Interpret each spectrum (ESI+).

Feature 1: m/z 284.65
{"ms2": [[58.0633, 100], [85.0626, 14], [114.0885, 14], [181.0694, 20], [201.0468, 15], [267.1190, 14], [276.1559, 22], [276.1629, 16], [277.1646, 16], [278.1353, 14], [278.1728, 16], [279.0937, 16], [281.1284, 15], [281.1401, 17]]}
No confident formula. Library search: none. RT 399 s.

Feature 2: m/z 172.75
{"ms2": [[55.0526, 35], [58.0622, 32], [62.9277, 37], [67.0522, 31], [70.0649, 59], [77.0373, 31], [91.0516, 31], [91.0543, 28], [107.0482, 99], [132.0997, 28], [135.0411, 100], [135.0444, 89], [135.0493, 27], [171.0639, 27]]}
No confident formula. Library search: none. RT 392 s.

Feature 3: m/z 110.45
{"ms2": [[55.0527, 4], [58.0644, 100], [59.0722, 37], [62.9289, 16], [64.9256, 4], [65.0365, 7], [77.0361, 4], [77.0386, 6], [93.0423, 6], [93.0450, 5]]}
No confident formula. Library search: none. RT 391 s.

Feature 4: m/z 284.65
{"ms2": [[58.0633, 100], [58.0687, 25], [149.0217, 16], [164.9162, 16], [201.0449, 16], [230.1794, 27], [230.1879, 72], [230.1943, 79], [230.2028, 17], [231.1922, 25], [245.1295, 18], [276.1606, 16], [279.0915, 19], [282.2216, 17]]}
No confident formula. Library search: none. RT 394 s.

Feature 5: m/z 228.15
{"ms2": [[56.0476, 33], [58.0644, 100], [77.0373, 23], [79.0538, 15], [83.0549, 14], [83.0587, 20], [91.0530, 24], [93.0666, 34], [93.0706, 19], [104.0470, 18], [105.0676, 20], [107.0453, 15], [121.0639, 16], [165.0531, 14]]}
No confident formula. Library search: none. RT 400 s.

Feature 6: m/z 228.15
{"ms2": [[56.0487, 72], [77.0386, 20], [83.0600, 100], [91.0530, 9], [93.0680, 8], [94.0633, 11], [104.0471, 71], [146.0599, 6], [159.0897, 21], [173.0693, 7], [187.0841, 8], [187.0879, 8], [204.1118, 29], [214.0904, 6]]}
Fragments with one fitting formula: 83.0600 C4H7N2+, 77.0386 C6H5+. No confident formula. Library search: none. RT 389 s.

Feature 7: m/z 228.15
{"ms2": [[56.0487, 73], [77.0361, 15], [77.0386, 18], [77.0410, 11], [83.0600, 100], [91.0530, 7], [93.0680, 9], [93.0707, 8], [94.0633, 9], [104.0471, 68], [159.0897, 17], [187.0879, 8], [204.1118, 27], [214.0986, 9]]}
Fragments with one fitting formula: 83.0600 C4H7N2+, 77.0386 C6H5+. No confident formula. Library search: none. RT 390 s.

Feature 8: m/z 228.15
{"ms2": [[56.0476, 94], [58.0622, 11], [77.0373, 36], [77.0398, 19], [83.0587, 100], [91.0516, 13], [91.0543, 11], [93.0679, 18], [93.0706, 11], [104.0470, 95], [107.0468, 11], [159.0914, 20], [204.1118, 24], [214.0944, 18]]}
Fragments with one fitting formula: 159.0914 C10H11N2+, 91.0543 C7H7+. Possible markers: 159.0914 (tryptophan immonium). No confident formula. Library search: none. RT 392 s.

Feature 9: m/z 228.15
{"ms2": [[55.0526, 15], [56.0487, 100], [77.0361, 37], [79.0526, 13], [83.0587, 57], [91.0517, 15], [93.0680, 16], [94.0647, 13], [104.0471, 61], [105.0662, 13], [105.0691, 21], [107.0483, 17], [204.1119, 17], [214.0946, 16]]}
No confident formula. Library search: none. RT 395 s.

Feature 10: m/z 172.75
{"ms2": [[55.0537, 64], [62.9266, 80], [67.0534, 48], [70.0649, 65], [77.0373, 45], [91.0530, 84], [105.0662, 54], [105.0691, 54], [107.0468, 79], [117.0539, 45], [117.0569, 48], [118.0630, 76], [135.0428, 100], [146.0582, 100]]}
No confident formula. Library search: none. RT 399 s.

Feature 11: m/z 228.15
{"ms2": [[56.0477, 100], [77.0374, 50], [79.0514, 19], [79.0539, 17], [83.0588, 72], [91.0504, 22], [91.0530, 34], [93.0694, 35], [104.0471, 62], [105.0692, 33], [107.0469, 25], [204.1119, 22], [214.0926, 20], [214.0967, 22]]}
Fragments with one fitting formula: 79.0539 C6H7+. No confident formula. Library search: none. RT 396 s.

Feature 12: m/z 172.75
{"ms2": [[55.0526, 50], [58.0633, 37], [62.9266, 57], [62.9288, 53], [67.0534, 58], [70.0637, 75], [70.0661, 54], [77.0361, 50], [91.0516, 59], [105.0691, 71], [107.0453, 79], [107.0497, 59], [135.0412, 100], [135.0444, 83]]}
No confident formula. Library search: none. RT 397 s.

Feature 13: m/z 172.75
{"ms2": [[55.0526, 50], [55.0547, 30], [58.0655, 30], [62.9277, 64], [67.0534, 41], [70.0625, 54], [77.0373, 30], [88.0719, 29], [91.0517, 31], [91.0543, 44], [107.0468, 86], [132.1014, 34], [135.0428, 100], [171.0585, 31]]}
No confident formula. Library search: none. RT 393 s.

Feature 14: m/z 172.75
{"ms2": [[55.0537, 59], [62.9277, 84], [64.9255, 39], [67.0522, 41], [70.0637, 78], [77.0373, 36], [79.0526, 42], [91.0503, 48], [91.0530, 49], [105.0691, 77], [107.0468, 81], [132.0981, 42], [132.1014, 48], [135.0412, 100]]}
No confident formula. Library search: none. RT 398 s.

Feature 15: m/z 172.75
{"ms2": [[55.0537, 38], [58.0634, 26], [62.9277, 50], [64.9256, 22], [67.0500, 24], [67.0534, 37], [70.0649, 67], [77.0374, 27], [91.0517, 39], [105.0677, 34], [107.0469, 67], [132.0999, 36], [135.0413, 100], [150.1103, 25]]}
No confident formula. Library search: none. RT 396 s.

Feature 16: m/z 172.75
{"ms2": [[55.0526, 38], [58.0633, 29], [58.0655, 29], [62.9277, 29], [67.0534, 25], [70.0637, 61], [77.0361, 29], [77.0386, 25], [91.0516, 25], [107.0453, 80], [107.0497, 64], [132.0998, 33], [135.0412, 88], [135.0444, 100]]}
No confident formula. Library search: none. RT 390 s.

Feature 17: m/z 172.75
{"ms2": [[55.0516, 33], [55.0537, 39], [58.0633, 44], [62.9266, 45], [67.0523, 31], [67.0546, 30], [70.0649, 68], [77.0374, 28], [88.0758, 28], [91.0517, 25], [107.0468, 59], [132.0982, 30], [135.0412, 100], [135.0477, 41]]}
No confident formula. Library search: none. RT 395 s.

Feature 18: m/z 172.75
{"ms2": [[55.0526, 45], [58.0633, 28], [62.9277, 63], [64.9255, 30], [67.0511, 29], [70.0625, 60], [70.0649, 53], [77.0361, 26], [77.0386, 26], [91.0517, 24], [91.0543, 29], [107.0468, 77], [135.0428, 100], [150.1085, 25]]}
No confident formula. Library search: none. RT 394 s.

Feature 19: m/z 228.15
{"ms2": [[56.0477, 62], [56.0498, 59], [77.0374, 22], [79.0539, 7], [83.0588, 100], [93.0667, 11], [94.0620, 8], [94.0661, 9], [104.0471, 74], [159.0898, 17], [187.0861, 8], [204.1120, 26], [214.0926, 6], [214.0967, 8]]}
Fragments with one fitting formula: 79.0539 C6H7+, 56.0498 C3H6N+. No confident formula. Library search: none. RT 391 s.

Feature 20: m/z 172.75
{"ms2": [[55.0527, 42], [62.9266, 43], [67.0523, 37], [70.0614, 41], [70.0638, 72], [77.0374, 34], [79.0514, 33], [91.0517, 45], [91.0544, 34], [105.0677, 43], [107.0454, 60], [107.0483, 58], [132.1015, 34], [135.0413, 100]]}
No confident formula. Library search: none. RT 397 s.

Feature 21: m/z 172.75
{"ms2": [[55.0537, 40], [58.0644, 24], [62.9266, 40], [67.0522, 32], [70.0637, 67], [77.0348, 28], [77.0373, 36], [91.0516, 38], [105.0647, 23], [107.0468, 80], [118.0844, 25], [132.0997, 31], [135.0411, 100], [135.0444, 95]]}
No confident formula. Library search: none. RT 393 s.

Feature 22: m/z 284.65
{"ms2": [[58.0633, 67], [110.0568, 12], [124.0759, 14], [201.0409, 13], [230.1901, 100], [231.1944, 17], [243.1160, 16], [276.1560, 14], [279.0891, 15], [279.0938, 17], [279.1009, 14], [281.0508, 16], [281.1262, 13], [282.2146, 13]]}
No confident formula. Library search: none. RT 395 s.

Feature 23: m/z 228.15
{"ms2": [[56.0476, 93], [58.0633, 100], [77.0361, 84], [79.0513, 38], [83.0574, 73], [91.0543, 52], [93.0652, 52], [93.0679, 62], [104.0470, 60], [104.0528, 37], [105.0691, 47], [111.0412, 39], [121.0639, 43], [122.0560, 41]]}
Fragments with one fitting formula: 91.0543 C7H7+. Possible markers: 91.0543 (benzyl or tropylium). No confident formula. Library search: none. RT 399 s.

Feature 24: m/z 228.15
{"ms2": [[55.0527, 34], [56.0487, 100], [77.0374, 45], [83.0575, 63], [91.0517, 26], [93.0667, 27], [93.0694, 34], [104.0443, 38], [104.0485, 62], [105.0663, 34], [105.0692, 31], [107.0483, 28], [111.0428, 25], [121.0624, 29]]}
No confident formula. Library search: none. RT 397 s.

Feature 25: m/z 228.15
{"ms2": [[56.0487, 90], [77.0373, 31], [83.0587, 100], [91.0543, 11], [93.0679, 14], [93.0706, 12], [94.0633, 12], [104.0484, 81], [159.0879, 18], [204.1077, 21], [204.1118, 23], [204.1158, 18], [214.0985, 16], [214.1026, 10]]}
Fragments with one fitting formula: 91.0543 C7H7+. No confident formula. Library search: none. RT 393 s.

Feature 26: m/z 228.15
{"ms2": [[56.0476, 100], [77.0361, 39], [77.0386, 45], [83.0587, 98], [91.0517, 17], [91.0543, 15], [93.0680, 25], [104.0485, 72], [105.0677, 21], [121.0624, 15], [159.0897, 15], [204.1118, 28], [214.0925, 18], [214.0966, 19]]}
Fragments with one fitting formula: 91.0543 C7H7+, 77.0386 C6H5+. No confident formula. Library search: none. RT 394 s.

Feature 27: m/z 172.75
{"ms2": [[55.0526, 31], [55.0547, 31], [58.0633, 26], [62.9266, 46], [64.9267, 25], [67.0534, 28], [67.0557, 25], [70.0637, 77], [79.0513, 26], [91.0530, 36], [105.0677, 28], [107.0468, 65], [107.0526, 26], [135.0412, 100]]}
No confident formula. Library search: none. RT 395 s.

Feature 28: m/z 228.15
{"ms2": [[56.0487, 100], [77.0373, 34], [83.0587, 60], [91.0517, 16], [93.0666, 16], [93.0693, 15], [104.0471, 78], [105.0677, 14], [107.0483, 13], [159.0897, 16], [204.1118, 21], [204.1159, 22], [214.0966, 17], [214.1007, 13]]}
No confident formula. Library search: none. RT 393 s.

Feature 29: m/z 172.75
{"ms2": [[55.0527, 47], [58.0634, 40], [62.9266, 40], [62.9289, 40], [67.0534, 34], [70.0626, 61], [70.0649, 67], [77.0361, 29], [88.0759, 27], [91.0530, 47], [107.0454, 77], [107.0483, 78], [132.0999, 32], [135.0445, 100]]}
No confident formula. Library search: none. RT 391 s.

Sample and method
Study organism: Water
Sample metadata: method: pre-defined method, reversed-phase LC-HRMS; material: river water passive sampler extract
Tags: Network
